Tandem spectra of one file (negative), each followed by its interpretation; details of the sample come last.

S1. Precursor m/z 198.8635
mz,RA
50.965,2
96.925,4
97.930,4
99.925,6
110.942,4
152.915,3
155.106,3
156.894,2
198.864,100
Likely inorganic or metal-containing ion. Estimated probability 0.80. Observed at 1.5 min. Energy setting: 21.5.

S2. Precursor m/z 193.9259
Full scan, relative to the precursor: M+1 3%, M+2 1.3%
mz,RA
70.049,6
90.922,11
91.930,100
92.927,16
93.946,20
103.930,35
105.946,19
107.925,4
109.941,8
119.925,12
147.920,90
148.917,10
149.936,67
Likely inorganic or metal-containing ion. Estimated probability 0.80. Observed at 1.5 min. Energy setting: 21.5.

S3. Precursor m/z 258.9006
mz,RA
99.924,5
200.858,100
Likely inorganic or metal-containing ion. This scan alone may not settle the call. Estimated probability 0.78. Observed at 1.5 min. Energy setting: 21.5.

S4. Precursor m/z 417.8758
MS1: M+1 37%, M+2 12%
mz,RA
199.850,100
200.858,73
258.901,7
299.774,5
Likely inorganic or metal-containing ion. Estimated probability 0.80. Observed at 1.5 min. Energy setting: 21.5.

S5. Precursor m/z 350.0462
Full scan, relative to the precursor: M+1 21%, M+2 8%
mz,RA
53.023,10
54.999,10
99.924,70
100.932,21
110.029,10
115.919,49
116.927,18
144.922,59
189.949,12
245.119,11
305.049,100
Likely inorganic or metal-containing ion. Estimated probability 0.80. Observed at 1.5 min. Energy setting: 21.5.

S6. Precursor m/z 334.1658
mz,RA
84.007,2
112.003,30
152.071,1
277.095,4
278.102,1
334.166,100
Tentative composition C18H24NO5-. Observed at 1.5 min. Energy setting: 21.5.

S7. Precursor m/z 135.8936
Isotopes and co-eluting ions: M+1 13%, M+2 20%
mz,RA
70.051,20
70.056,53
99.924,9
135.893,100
Likely inorganic or metal-containing ion. This scan alone may not settle the call. Estimated probability 0.78. Observed at 1.5 min. Energy setting: 21.5.

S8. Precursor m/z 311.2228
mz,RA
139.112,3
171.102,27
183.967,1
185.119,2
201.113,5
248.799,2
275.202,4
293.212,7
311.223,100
C18H31O4-; most likely C18H32O4 as [M-H]-. No structure assigned. Estimated probability 0.98. The spectrum may be mixed. Observed at 1.5 min. Energy setting: 21.5.
Fragment ions: 171.102 = C9H15O3- | 185.119 = C10H17O3- | 201.113 = C10H17O4- | 275.202 = C18H27O2- | 293.212 = C18H29O3- | 311.223 = C18H31O4- (precursor)
Structure candidates for C18H32O4 [M-H]-, most likely first: 0.18 CCCCCC1OC1CC1OC1CCCCCCCC(=O)O | 0.82 none of these

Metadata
Species: Solanum lycopersicum
Acquired on: Thermo Q Exactive Plus Orbitrap
Study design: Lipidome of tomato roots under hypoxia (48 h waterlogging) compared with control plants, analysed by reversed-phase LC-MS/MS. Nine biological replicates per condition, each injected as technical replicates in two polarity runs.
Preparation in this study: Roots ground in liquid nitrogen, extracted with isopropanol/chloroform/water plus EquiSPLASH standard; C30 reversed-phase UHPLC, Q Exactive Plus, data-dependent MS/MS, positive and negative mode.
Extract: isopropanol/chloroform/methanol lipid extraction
Material: roots
Strain: Moneymaker
Treatment: hypoxia (48 h waterlogging)
Method: C30 reversed phase, negative mode
Study: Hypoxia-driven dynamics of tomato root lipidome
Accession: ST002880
